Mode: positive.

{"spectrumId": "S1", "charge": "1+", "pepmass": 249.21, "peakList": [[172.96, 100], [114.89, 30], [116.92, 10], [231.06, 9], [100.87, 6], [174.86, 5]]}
Best ion formula, uncertain: C13H29O4+. This spectrum alone may not be enough to confirm it. Eluted at 73.1 min. CE 35.

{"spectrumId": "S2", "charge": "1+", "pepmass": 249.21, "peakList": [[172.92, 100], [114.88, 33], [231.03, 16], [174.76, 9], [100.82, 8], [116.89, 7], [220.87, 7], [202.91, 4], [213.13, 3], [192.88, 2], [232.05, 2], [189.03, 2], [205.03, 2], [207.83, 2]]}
Best ion formula, uncertain: C13H29O4+. This spectrum alone may not be enough to confirm it. Eluted at 73.1 min. CE 35.

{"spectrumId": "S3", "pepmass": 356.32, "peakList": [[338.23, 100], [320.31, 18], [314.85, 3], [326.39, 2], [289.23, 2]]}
Best ion formula, uncertain: C21H42NO3+. This spectrum alone may not be enough to confirm it. Eluted at 73.6 min. CE 35.

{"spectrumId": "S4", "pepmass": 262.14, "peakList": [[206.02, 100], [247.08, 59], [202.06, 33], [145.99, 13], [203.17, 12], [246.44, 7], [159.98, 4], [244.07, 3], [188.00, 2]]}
Best ion formula, uncertain: C15H20NO3+. This spectrum alone may not be enough to confirm it. Eluted at 73.8 min. CE 35.

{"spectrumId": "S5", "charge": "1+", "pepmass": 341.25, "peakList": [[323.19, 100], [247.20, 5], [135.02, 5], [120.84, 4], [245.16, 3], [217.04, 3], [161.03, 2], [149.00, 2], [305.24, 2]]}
Best ion formula, uncertain: C23H33O2+. This spectrum alone may not be enough to confirm it. Eluted at 73.9 min. CE 35.

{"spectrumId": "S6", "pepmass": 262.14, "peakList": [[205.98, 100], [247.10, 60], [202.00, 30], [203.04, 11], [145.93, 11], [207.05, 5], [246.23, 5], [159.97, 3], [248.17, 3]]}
Best ion formula, uncertain: C15H20NO3+. This spectrum alone may not be enough to confirm it. Eluted at 73.9 min. CE 35.

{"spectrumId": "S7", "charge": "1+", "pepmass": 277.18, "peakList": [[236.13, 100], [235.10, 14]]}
Best ion formula, uncertain: C17H25O3+. This spectrum alone may not be enough to confirm it. Eluted at 73.9 min. CE 35.

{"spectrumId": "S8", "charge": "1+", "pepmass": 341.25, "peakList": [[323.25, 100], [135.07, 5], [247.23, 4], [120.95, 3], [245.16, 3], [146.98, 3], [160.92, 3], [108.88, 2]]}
Best ion formula, uncertain: C23H33O2+. This spectrum alone may not be enough to confirm it. Eluted at 74.0 min. CE 35.

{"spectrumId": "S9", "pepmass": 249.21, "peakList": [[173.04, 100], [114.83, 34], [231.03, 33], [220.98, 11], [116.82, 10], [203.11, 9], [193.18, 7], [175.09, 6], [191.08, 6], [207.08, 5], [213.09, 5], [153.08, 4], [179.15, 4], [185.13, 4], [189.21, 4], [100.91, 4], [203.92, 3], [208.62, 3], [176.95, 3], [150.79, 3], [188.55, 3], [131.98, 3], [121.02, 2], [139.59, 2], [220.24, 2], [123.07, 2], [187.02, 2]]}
Best ion formula, uncertain: C13H29O4+. This spectrum alone may not be enough to confirm it. Eluted at 74.1 min. CE 35.

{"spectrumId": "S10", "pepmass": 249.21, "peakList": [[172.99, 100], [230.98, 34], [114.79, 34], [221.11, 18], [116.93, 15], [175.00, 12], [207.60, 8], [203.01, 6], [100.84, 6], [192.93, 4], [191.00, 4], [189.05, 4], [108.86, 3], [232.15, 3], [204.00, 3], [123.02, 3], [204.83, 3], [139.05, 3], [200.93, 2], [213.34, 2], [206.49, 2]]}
Best ion formula, uncertain: C13H29O4+. This spectrum alone may not be enough to confirm it. Eluted at 74.2 min. CE 35.

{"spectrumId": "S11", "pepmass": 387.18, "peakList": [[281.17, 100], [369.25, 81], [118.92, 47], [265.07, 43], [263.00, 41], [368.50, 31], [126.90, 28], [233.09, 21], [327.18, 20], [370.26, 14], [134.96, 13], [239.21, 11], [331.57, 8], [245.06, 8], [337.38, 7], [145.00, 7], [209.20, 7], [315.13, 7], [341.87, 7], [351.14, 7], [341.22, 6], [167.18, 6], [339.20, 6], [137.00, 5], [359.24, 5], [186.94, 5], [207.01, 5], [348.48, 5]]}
Best ion formula, uncertain: C22H27O6+. This spectrum alone may not be enough to confirm it. Eluted at 74.2 min. CE 35.

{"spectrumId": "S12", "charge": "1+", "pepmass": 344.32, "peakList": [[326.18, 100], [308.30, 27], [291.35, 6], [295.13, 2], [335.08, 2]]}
Best ion formula, uncertain: C20H42NO3+. This spectrum alone may not be enough to confirm it. Eluted at 74.2 min. CE 35.

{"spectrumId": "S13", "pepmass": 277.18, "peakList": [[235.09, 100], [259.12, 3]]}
Best ion formula, uncertain: C17H25O3+. This spectrum alone may not be enough to confirm it. Eluted at 74.3 min. CE 35.

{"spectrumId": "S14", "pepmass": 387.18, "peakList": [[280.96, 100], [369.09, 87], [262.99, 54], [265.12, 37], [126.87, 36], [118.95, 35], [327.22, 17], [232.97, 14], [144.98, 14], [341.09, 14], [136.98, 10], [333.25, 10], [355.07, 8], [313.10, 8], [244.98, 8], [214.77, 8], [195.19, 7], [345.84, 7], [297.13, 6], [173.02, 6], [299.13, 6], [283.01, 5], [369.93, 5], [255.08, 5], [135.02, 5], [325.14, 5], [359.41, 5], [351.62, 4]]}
Best ion formula, uncertain: C22H27O6+. This spectrum alone may not be enough to confirm it. Eluted at 74.3 min. CE 35.

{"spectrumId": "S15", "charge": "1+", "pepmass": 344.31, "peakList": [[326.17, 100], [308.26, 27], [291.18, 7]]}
Best ion formula, uncertain: C20H42NO3+. This spectrum alone may not be enough to confirm it. Eluted at 74.3 min. CE 35.

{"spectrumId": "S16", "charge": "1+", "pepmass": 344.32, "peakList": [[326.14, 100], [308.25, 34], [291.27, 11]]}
Best ion formula, uncertain: C20H42NO3+. This spectrum alone may not be enough to confirm it. Eluted at 74.3 min. CE 35.

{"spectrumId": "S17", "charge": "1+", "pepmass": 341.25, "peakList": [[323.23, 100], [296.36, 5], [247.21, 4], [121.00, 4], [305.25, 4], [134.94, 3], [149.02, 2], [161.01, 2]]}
Best ion formula, uncertain: C23H33O2+. This spectrum alone may not be enough to confirm it. Eluted at 74.4 min. CE 35.

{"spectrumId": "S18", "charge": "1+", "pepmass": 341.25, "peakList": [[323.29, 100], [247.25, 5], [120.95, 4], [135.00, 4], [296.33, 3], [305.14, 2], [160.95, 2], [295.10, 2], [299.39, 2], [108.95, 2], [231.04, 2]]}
Best ion formula, uncertain: C23H33O2+. This spectrum alone may not be enough to confirm it. Eluted at 74.4 min. CE 35.

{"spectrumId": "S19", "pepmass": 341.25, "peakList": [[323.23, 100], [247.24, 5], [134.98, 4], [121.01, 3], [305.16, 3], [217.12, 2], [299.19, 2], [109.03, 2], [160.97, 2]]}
Best ion formula, uncertain: C23H33O2+. This spectrum alone may not be enough to confirm it. Eluted at 74.5 min. CE 35.

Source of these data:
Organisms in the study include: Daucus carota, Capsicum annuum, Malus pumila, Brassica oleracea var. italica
Instrument: LTQ-FT (Thermo Fisher Scientific)
Sample: tissue: peeled bulb; organism: Allium cepa; isolate: KDRI2022_SE62_KP012
Project: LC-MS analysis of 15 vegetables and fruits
